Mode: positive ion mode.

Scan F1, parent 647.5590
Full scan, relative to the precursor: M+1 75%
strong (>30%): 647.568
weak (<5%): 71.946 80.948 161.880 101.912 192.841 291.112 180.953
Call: Reads as inorganic or metal-containing ion. (p = 0.65). RT 16.7 min. CE 32.

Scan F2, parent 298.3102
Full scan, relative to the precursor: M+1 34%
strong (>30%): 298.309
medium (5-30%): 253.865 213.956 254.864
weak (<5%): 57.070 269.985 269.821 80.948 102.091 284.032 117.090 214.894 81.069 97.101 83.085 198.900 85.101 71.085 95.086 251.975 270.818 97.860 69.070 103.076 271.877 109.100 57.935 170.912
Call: Ion formula probably C19H40NO+. RT 16.7 min. CE 32.

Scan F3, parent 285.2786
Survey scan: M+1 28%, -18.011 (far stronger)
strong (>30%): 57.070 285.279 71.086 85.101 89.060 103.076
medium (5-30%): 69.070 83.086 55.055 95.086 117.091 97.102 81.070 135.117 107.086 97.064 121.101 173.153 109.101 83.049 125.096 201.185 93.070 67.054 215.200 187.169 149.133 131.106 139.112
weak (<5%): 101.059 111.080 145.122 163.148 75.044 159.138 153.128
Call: [M+H]+ of C18H36O2; a weak lead is stearic acid, CCCCCCCCCCCCCCCCCC(=O)O or something close to it. (p = 0.51). RT 16.7 min. CE 32.
Structure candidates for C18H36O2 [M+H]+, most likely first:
  0.51 stearic acid, CCCCCCCCCCCCCCCCCC(=O)O
  0.06 ethyl hexadecanoate, CCCCCCCCCCCCCCCC(=O)OCC
  0.43 none of these
Peak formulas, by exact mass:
  m/z 55.055 C4H7+
  m/z 57.070 C4H9+
  m/z 67.054 C5H7+
  m/z 69.070 C5H9+
  m/z 71.086 C5H11+
  m/z 75.044 C3H7O2+
  m/z 81.070 C6H9+
  m/z 83.049 C5H7O+
  m/z 83.086 C6H11+
  m/z 85.101 C6H13+
  m/z 93.070 C7H9+ (C11H28O2 lost)
  m/z 95.086 C7H11+ (C11H26O2 lost)
  m/z 97.064 C6H9O+ (C12H28O lost)
  m/z 97.102 C7H13+ (C11H24O2 lost)
  m/z 101.059 C5H9O2+ (C13H28 lost)
  m/z 103.076 C5H11O2+ (C13H26 lost)
  m/z 107.086 C8H11+ (C10H26O2 lost)
  m/z 109.101 C8H13+ (C10H24O2 lost)
  m/z 111.080 C7H11O+ (C11H26O lost)
  m/z 117.091 C6H13O2+ (C12H24 lost)
  m/z 121.101 C9H13+ (C9H24O2 lost)
  m/z 125.096 C8H13O+ (C10H24O lost)
  m/z 131.106 C7H15O2+ (C11H22 lost)
  m/z 135.117 C10H15+ (C8H22O2 lost)
  m/z 139.112 C9H15O+ (C9H22O lost)
  m/z 145.122 C8H17O2+ (C10H20 lost)
  m/z 149.133 C11H17+ (C7H20O2 lost)
  m/z 173.153 C10H21O2+ (C8H16 lost)
  m/z 187.169 C11H23O2+ (C7H14 lost)
  m/z 201.185 C12H25O2+ (C6H12 lost)
  m/z 285.279 precursor

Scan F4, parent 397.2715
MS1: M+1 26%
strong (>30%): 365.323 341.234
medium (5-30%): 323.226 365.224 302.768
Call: The ion is C21H42KO4+. Another ion of the same compound would help confirm this. Some main peaks are unassigned, so the spectrum may be mixed. RT 16.7 min. CE 32.

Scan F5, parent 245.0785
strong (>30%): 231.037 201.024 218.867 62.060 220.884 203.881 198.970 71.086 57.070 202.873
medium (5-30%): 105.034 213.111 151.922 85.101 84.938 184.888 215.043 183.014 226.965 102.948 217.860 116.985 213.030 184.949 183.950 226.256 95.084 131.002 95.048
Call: By mass alone: 85.101 C6H13+, 71.086 C5H11+, 62.060 C2H8NO+, 57.070 C4H9+. Formula: undetermined. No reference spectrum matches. The spectrum may be mixed. RT 16.7 min. CE 32.

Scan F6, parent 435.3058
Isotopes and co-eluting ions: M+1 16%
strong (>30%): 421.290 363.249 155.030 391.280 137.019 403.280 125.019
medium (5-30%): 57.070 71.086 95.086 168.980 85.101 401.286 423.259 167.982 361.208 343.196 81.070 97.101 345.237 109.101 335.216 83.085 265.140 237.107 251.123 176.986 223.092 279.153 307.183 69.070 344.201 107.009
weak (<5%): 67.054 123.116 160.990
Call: Neutral losses: CH4O to 403.280. By mass alone: 109.101 C8H13+, 97.101 C7H13+, 95.086 C7H11+, 85.101 C6H13+, 83.085 C6H11+, 81.070 C6H9+, 71.086 C5H11+, 69.070 C5H9+, 57.070 C4H9+. Formula: undetermined. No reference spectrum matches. RT 16.7 min. CE 32.

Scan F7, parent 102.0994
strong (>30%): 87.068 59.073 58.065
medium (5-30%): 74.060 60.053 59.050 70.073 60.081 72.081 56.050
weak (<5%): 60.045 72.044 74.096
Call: Formula: undetermined. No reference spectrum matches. The spectrum may be mixed. RT 16.7 min. CE 32.

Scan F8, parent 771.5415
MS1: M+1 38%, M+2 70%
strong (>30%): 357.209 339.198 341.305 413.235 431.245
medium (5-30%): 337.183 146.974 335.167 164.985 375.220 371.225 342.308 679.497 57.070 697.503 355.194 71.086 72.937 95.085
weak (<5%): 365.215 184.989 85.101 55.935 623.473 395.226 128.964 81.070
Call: By mass alone: 95.085 C7H11+, 71.086 C5H11+, 57.070 C4H9+. Formula: undetermined. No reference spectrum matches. RT 16.7 min. CE 32.

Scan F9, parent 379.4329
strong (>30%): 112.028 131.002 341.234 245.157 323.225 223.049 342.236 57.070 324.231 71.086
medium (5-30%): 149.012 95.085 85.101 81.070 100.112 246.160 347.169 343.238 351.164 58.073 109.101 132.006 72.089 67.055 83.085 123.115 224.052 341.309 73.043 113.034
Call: By mass alone: 109.101 C8H13+, 100.112 C6H14N+, 95.085 C7H11+, 85.101 C6H13+, 81.070 C6H9+, 71.086 C5H11+, 67.055 C5H7+, 57.070 C4H9+. Formula: undetermined. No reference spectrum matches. RT 16.7 min. CE 32.

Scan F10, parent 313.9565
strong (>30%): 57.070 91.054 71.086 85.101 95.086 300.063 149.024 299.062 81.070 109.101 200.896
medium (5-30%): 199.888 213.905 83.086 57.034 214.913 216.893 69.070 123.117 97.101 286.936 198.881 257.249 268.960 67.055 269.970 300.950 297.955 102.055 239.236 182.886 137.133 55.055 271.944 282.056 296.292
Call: By mass alone: 109.101 C8H13+, 102.055 C4H8NO2+, 97.101 C7H13+, 95.086 C7H11+, 91.054 C7H7+, 85.101 C6H13+, 83.086 C6H11+, 81.070 C6H9+, 71.086 C5H11+, 69.070 C5H9+, 67.055 C5H7+, 57.070 C4H9+, 57.034 C3H5O+, 55.055 C4H7+. Often a marker: 91.054 (benzyl or tropylium); isomers are possible. Formula: undetermined. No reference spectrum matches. The spectrum may be mixed. RT 16.7 min. CE 32.

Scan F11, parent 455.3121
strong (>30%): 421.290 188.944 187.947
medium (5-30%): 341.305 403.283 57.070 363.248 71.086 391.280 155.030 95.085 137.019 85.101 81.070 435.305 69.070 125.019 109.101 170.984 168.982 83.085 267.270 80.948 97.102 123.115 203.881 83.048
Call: By mass alone: 109.101 C8H13+, 95.085 C7H11+, 85.101 C6H13+, 81.070 C6H9+, 71.086 C5H11+, 69.070 C5H9+, 57.070 C4H9+. Formula: undetermined. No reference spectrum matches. RT 16.7 min. CE 32.

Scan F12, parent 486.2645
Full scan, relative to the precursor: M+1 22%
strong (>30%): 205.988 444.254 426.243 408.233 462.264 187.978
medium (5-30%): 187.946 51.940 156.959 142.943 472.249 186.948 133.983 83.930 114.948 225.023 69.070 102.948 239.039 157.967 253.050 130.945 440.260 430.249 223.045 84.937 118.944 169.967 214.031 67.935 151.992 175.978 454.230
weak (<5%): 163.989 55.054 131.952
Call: Neutral losses: C2H2O to 444.254, C2H4O2 to 426.243. By mass alone: 69.070 C5H9+. Formula: undetermined. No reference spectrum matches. RT 16.7 min. CE 32.

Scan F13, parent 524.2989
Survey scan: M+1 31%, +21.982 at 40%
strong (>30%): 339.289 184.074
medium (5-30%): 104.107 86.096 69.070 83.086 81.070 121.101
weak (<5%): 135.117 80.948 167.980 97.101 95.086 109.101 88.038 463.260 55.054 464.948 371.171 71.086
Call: A weak lead: LPS 18:1, C24H46NO9P, [M+H]+. (p = 0.50). RT 16.7 min. CE 32.
Peak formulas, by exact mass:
  m/z 69.070 C5H9+
  m/z 81.070 C6H9+
  m/z 83.086 C6H11+
  m/z 86.096 C5H12N+
  m/z 95.086 C7H11+
  m/z 97.101 C7H13+
  m/z 104.107 C5H14NO+
  m/z 109.101 C8H13+
  m/z 121.101 C9H13+
  m/z 135.117 C10H15+
  m/z 184.074 C5H15NO4P+
  m/z 339.289 C21H39O3+ (C3H8NO6P lost)

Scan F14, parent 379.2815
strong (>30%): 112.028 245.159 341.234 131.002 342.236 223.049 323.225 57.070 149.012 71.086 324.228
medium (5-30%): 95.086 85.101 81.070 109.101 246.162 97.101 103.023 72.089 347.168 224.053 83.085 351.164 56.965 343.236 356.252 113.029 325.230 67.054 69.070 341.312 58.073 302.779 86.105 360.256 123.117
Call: By mass alone: 123.117 C9H15+, 109.101 C8H13+, 97.101 C7H13+, 95.086 C7H11+, 85.101 C6H13+, 83.085 C6H11+, 81.070 C6H9+, 71.086 C5H11+, 69.070 C5H9+, 67.054 C5H7+, 57.070 C4H9+. Formula: undetermined. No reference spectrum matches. The spectrum may be mixed. RT 16.7 min. CE 32.

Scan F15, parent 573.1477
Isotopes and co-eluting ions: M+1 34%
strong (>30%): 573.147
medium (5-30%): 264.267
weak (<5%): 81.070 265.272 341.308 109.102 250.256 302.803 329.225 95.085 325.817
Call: By mass alone: 109.102 C8H13+, 81.070 C6H9+. Formula: undetermined. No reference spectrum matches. RT 16.7 min. CE 32.

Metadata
Organism: Homo sapiens
Instrument: Thermo Q Exactive HF-X Orbitrap
Sample: clinical group: low semen quality; material: seminal plasma; birth outcome: Not-live birth; chromatography: Reversed phase; Acquity UPLC HSS T3 C18 (100 x 2.1mm, 1.8um); seminal quality: LSQ
Data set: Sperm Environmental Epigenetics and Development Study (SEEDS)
